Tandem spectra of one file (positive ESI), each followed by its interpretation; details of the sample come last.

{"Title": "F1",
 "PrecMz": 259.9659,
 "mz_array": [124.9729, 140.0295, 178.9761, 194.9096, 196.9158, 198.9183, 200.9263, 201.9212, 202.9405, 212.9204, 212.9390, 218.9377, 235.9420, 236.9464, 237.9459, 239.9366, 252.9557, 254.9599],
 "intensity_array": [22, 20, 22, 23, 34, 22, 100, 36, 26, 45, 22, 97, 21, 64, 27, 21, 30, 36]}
Likely inorganic or metal-containing ion. Confidence 0.65. tR 5.2 min.

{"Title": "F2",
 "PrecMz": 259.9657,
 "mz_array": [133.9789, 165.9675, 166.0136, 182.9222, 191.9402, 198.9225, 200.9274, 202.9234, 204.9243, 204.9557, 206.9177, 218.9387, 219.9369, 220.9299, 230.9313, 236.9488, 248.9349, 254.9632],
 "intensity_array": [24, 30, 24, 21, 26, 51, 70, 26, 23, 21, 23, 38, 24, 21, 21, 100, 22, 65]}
Likely inorganic or metal-containing ion. Confidence 0.65. tR 5.1 min.

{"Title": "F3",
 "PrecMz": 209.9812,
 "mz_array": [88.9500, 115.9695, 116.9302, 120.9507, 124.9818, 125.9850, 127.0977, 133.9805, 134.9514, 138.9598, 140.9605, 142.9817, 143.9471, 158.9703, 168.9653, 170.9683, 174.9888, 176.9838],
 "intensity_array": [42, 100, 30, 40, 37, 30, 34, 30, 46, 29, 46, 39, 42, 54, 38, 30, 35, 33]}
Likely inorganic or metal-containing ion. Confidence 0.65. tR 5.3 min.

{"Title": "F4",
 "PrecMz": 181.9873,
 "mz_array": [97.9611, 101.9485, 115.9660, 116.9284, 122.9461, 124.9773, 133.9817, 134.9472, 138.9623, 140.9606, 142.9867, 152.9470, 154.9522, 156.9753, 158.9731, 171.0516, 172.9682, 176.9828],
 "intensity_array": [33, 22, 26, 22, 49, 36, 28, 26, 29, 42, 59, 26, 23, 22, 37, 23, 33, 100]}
Likely inorganic or metal-containing ion. Confidence 0.65. tR 5.0 min.

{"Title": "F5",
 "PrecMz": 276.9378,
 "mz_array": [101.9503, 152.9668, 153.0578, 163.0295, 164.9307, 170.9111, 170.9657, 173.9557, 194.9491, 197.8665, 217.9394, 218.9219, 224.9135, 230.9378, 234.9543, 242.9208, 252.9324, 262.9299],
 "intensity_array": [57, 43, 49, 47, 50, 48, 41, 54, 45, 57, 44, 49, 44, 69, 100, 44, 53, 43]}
Likely inorganic or metal-containing ion. Confidence 0.65. tR 5.1 min.

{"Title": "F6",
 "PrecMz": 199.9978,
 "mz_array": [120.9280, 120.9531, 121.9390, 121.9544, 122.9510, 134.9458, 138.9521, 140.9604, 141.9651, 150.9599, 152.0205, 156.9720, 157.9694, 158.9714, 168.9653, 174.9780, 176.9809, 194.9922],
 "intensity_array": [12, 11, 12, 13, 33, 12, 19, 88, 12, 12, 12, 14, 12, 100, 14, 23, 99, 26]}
Likely inorganic or metal-containing ion. Confidence 0.80. tR 4.9 min.

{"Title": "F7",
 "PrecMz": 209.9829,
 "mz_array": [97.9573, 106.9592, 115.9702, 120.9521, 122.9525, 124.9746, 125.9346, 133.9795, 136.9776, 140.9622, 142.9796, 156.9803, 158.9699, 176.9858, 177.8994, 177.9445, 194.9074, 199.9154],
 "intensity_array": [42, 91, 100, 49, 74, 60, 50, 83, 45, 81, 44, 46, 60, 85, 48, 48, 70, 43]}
Likely inorganic or metal-containing ion. Confidence 0.65. tR 5.2 min.

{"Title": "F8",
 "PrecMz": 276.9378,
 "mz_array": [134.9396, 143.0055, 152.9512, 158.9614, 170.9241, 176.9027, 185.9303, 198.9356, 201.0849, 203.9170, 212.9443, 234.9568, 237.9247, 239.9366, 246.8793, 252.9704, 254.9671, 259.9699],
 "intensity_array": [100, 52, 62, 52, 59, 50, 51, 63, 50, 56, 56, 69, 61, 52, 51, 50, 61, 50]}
Likely inorganic or metal-containing ion. Confidence 0.65. tR 5.4 min.

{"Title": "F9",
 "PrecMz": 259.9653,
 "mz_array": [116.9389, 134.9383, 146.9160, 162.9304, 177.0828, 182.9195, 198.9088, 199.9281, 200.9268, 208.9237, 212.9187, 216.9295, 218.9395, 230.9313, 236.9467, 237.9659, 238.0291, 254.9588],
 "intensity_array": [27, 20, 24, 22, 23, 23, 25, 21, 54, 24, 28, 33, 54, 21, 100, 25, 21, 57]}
Likely inorganic or metal-containing ion. Confidence 0.65. tR 5.0 min.

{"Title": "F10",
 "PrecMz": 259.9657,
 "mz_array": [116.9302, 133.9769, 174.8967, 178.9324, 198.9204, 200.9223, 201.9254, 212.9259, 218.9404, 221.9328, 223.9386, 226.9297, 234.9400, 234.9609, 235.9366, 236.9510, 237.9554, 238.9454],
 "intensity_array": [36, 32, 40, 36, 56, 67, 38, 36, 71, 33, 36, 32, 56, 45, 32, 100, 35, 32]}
Likely inorganic or metal-containing ion. Confidence 0.65. tR 5.4 min.

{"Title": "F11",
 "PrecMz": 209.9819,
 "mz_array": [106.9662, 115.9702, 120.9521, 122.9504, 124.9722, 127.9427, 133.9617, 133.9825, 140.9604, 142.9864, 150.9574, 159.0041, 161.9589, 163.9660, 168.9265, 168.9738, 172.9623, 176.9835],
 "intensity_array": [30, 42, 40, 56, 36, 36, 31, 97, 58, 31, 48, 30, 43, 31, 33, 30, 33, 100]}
Likely inorganic or metal-containing ion. Confidence 0.65. tR 5.2 min.

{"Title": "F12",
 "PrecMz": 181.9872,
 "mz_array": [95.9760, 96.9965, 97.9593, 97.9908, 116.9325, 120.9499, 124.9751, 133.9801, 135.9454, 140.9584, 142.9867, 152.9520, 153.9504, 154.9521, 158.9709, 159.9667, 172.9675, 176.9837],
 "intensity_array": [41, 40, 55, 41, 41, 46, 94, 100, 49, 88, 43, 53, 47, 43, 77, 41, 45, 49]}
Likely inorganic or metal-containing ion. Confidence 0.65. tR 5.1 min.

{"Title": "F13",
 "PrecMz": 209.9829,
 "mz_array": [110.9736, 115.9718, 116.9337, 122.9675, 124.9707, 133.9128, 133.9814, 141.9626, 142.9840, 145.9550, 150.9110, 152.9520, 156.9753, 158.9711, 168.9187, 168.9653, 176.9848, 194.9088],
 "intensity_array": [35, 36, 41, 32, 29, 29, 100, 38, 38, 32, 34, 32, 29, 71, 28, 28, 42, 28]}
Likely inorganic or metal-containing ion. Confidence 0.65. tR 5.3 min.

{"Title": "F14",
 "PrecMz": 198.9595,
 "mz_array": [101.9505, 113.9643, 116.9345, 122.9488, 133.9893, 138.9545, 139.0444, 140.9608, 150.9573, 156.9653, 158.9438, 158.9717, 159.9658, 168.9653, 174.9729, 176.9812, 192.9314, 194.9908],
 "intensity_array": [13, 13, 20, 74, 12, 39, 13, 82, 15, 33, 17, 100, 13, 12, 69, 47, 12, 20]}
Likely inorganic or metal-containing ion. Confidence 0.80. tR 5.4 min.

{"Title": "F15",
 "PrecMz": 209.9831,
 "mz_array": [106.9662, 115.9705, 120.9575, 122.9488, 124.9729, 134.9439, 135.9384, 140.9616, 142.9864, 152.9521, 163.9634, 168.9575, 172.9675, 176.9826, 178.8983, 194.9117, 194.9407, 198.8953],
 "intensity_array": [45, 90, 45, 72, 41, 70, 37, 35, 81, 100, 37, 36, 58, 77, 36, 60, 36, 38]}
Likely inorganic or metal-containing ion. Confidence 0.65. tR 5.1 min.

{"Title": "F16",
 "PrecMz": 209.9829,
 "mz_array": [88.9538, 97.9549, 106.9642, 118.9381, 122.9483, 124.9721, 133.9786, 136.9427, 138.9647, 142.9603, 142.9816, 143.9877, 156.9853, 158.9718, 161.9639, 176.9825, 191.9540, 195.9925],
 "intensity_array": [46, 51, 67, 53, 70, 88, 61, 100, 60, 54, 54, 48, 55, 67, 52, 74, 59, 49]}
Likely inorganic or metal-containing ion. Confidence 0.65. tR 5.4 min.

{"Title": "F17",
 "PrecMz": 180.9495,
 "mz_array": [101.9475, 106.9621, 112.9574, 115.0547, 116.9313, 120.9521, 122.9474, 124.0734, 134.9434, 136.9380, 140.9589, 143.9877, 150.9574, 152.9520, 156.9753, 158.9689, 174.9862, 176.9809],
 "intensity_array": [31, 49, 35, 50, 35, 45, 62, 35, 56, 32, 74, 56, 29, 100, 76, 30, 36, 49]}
Likely inorganic or metal-containing ion. Confidence 0.65. tR 5.1 min.

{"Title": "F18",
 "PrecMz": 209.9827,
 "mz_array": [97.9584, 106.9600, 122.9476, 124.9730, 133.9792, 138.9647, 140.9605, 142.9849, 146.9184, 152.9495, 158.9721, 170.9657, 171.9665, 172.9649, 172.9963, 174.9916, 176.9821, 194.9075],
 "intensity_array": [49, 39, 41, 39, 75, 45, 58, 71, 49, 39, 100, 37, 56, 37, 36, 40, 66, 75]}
Likely inorganic or metal-containing ion. Confidence 0.65. tR 5.1 min.

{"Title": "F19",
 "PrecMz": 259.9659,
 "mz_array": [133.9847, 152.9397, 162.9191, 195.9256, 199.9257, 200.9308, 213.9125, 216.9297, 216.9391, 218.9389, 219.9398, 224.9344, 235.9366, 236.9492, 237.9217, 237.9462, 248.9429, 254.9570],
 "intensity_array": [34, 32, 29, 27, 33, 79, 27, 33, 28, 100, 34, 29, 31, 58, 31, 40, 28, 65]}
Likely inorganic or metal-containing ion. Confidence 0.65. tR 5.1 min.

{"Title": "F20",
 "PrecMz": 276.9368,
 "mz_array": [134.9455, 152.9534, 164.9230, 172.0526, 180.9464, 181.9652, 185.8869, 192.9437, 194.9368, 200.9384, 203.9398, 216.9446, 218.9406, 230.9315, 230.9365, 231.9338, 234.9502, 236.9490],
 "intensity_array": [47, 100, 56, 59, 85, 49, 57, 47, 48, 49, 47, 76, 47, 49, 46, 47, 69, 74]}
Likely inorganic or metal-containing ion. Confidence 0.65. tR 5.1 min.

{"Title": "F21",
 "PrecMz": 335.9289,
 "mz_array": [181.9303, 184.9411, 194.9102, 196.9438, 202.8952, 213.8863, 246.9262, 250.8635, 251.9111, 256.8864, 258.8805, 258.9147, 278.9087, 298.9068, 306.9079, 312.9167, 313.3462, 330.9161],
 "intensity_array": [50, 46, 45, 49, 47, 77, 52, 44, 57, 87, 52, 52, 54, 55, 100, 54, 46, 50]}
Likely inorganic or metal-containing ion. Confidence 0.65. tR 5.0 min.

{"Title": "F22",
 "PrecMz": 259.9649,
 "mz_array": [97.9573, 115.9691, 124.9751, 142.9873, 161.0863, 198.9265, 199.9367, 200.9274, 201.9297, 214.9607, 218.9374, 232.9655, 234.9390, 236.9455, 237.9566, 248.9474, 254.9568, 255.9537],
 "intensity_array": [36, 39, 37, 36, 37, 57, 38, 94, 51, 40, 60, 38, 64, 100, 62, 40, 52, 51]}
Likely inorganic or metal-containing ion. Confidence 0.65. tR 5.1 min.

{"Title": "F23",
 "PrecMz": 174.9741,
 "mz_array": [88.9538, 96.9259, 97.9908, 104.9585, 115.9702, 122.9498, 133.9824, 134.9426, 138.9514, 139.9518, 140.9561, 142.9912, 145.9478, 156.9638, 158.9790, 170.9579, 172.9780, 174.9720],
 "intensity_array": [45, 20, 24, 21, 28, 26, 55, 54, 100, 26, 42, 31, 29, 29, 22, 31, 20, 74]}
Likely inorganic or metal-containing ion. Confidence 0.65. tR 5.2 min.

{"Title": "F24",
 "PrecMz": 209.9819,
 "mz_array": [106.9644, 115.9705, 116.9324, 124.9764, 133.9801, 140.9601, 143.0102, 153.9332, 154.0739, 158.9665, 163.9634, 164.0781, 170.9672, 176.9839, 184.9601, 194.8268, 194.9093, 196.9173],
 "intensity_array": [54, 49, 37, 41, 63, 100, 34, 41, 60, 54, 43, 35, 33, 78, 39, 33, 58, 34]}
Likely inorganic or metal-containing ion. Confidence 0.65. tR 5.3 min.

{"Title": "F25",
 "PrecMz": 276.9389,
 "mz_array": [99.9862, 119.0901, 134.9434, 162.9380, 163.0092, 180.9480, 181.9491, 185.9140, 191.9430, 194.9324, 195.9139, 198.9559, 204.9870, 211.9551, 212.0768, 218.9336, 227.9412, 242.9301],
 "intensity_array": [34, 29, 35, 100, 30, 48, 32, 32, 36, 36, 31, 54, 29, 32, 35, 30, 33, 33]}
Likely inorganic or metal-containing ion. Confidence 0.65. tR 5.1 min.

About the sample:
Organism: Homo sapiens
MS platform: maXis
Preparation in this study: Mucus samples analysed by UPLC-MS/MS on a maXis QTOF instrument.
Study design: Mucus samples from cystic fibrosis patients (paired lung and sinus), non-CF sinusitis patients and healthy controls were profiled by LC-MS/MS. The design allows comparing sample site (lung vs sinus) within patients.
Material: sinus mucus
Title: CF sinusitis samples
Repository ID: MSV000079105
